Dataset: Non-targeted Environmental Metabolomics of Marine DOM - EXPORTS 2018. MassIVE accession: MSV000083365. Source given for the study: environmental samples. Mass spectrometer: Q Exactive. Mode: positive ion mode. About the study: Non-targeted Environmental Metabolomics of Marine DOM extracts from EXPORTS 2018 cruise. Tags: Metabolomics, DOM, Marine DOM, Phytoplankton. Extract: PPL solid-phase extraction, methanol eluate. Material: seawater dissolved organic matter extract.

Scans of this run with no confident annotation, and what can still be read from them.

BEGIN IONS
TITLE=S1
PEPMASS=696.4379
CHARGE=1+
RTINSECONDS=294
679.4141 3
177.1123 18 C8H17O4+ (piece *CCOCCOCCOCCO)
133.0860 66 C6H13O3+ (piece *CCOCCOCCO)
131.0705 5 C6H11O3+
89.0598 100 C4H9O2+ (piece *CCOCCO)
87.0442 17 C4H7O2+
END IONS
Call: Likely HO-PEG15-OH, OCCOCCOCCOCCOCCOCCOCCOCCOCCOCCOCCOCCOCCOCCOCCO (C30H62O16, [M+NH4]+). Likely class: Organooxygen compounds.
Possible structures for C30H62O16 [M+NH4]+ (probability): HO-PEG15-OH, OCCOCCOCCOCCOCCOCCOCCOCCOCCOCCOCCOCCOCCOCCOCCO (0.89); none of these (0.11)

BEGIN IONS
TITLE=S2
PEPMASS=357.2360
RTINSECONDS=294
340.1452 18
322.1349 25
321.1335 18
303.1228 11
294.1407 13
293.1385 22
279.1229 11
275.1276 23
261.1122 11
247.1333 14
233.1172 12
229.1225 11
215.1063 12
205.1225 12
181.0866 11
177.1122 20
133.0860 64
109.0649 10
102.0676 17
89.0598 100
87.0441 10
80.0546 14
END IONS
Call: By mass alone: 133.0860 C6H13O3+, 109.0649 C7H9O+, 89.0598 C4H9O2+, 87.0441 C4H7O2+. Possible markers: 133.0860 (polyethylene glycol unit), 89.0598 (polyethylene glycol unit).

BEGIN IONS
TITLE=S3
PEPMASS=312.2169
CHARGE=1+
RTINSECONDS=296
312.2189 76 C17H30NO4+ precursor
295.1555 6
295.1190 13
294.2062 13 C17H28NO3+
294.1367 8
277.1444 7
277.1084 9
266.1407 5
259.1336 4
249.1125 7
231.1019 5
226.1439 12 C12H20NO3+
203.1064 3
196.0966 8 C10H14NO3+
187.1121 3
185.1423 4
137.0962 5 C9H13O+
130.0499 100 C5H8NO3+
112.0394 9 C5H6NO2+
103.0755 3
95.0856 4
84.0445 7 C4H6NO+
END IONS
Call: Ion C17H30NO4+, likely [M+H]+ of C17H29NO4; structure open.

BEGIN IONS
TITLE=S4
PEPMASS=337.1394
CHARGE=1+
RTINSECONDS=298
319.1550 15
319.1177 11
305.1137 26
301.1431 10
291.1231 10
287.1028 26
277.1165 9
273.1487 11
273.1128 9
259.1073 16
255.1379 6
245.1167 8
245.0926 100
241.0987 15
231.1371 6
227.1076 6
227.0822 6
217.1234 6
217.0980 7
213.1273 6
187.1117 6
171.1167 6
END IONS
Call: Neutral losses: CH4O to 305.1137. By mass alone: 171.1167 C13H15+. Ranked ion formulas (unconfirmed): C16H21N2O6+ 0.41.

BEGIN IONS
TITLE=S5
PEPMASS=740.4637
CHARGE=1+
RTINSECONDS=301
177.1122 17 C8H17O4+ (piece *CCOCCOCCOCCO)
133.0860 59 C6H13O3+ (piece *CCOCCOCCO)
131.0704 5 C6H11O3+
89.0598 100 C4H9O2+ (piece *CCOCCO)
87.0441 18 C4H7O2+
END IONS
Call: Likely HO-PEG16-OH, OCCOCCOCCOCCOCCOCCOCCOCCOCCOCCOCCOCCOCCOCCOCCOCCO (C32H66O17, [M+NH4]+). Likely class: Organooxygen compounds.
Possible structures for C32H66O17 [M+NH4]+ (probability): HO-PEG16-OH, OCCOCCOCCOCCOCCOCCOCCOCCOCCOCCOCCOCCOCCOCCOCCOCCO (0.84); none of these (0.16)

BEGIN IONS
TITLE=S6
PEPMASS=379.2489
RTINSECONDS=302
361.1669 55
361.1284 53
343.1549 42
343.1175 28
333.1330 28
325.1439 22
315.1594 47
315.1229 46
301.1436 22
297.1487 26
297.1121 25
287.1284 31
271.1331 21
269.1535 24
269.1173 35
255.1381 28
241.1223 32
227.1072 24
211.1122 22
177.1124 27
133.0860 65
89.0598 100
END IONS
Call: By mass alone: 133.0860 C6H13O3+, 89.0598 C4H9O2+. Possible markers: 133.0860 (polyethylene glycol unit), 89.0598 (polyethylene glycol unit).

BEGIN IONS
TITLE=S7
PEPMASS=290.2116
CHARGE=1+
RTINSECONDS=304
290.2116 100 C18H28NO2+ precursor
272.1651 1
272.1288 3
272.0913 2
262.1442 1
258.1152 2
258.0388 2
255.1228 4
241.1437 2
237.1119 3
230.0445 2
227.1276 4
223.1332 1
209.1173 2
195.1015 3
177.0912 2 C11H13O2+
169.0859 4
143.0703 2
136.1121 39 C9H14N+
119.0855 1
107.0855 2 C8H11+
93.0699 2 C7H9+
END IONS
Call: Ion C18H28NO2+, likely [M+H]+ of C18H27NO2; structure open.

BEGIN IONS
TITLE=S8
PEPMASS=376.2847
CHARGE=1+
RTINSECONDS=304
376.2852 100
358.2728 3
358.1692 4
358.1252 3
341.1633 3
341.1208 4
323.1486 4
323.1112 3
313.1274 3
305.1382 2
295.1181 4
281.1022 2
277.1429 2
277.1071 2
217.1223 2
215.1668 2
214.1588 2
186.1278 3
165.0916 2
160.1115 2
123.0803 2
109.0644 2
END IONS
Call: Ion formula probably C23H38NO3+.

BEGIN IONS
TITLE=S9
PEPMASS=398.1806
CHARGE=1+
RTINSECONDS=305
381.1542 17 C19H25O8+
363.2072 11
363.1501 28
345.1751 9
345.1383 14
335.1542 10
327.1273 5
317.1786 4
317.1429 17
303.1267 5
299.1678 5
299.1317 10
289.1471 7
275.1511 6
273.1513 4
271.1359 7
257.1174 4 C16H17O3+
231.1212 9
187.0966 100 C9H15O4+
169.0862 15 C9H13O3+
143.0703 6 C7H11O3+
125.0597 6 C7H9O2+
END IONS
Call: Ion C19H28NO8+, likely [M+NH4]+ of C19H24O8; structure open. This scan alone may not settle the call.

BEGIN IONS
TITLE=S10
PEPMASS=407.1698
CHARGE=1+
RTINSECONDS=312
407.1698 100 C21H27O8+ precursor
389.1617 49
389.1207 17
371.1496 28 C21H23O6+
361.1650 22 C20H25O6+
343.1545 36 C20H23O5+
325.1433 24 C20H21O4+
315.1592 20 C19H23O4+
315.1225 13 C18H19O5+
301.1435 13 C18H21O4+
297.1485 25 C19H21O3+
283.1328 18 C18H19O3+
269.1183 13 C17H17O3+
255.1380 15 C17H19O2+
241.1228 14 C16H17O2+
227.1069 15 C15H15O2+
213.0914 13 C14H13O2+
187.1119 12 C13H15O+
185.0960 12 C13H13O+
145.1012 12 C11H13+
109.0647 17 C7H9O+
89.0598 13 C4H9O2+
END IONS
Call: Ion C21H27O8+, likely [M+H]+ of C21H26O8; structure open.

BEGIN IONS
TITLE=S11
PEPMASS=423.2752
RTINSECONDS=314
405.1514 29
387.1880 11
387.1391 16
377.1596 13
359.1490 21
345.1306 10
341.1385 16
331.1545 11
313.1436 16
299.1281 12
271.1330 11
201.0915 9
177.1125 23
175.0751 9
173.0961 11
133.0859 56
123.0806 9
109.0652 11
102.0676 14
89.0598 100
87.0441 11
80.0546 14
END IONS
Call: By mass alone: 133.0859 C6H13O3+, 109.0652 C7H9O+, 89.0598 C4H9O2+, 87.0441 C4H7O2+. Possible markers: 133.0859 (polyethylene glycol unit), 89.0598 (polyethylene glycol unit). Ranked ion formulas (unconfirmed): C24H39O6+ 0.12.

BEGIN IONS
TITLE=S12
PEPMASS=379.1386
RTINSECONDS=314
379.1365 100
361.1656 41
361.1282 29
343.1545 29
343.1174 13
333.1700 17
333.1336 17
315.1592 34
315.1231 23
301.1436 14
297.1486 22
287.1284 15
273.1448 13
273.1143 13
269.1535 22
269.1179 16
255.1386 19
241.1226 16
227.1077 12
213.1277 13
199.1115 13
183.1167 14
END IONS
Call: Neutral losses: H2O to 361.1282, 2 H2O to 343.1174, CH2O2 to 333.1336, CH2O2 + H2O to 315.1231.

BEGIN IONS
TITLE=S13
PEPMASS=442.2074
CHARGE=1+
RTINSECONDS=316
425.1838 27
425.1418 35
407.1704 100 C21H27O8+
407.1313 57
389.1605 80 C21H25O7+
389.1117 26
379.1815 33
379.1338 38
371.1492 40 C21H23O6+
361.1649 54 C20H25O6+
361.1273 46 C19H21O7+
347.1495 28 C19H23O6+
343.1538 55 C20H23O5+
333.1327 30 C18H21O6+
325.1436 27 C20H21O4+
315.1588 25 C19H23O4+
315.1226 29 C18H19O5+
301.1432 33 C18H21O4+
297.1480 27 C19H21O3+
287.1275 27
231.1214 51
187.0966 75 C9H15O4+
END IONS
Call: Ion C21H32NO9+, likely [M+NH4]+ of C21H28O9; structure open.

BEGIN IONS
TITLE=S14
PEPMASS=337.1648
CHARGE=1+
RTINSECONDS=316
337.1644 51 C18H25O6+ precursor
319.1548 35 C18H23O5+
319.1176 22
301.1435 25 C18H21O4+
291.1595 14 C17H23O4+
291.1229 18 C16H19O5+
273.1487 27 C17H21O3+
273.1127 18 C16H17O4+
259.1330 12 C16H19O3+
255.1380 16 C17H19O2+
245.1539 12 C16H21O2+
245.1170 13 C15H17O3+
231.1374 14 C15H19O2+
217.1223 12 C14H17O2+
213.1270 14 C15H17O+
203.1064 13 C13H15O2+
185.1325 11 C14H17+
171.1170 13 C13H15+
159.1171 11 C12H15+
157.1014 12 C12H13+
145.1011 11 C11H13+
110.0713 100
END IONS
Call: Ion C18H25O6+, likely [M+H]+ of C18H24O6; structure open.

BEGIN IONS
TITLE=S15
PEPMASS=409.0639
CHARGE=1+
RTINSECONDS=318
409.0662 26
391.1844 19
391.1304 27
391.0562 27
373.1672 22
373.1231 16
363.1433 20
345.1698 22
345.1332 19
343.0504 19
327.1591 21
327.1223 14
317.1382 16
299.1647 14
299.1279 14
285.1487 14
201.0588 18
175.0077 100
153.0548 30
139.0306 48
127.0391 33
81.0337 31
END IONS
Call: By mass alone: 153.0548 C8H9O3+, 127.0391 C6H7O3+, 81.0337 C5H5O+.
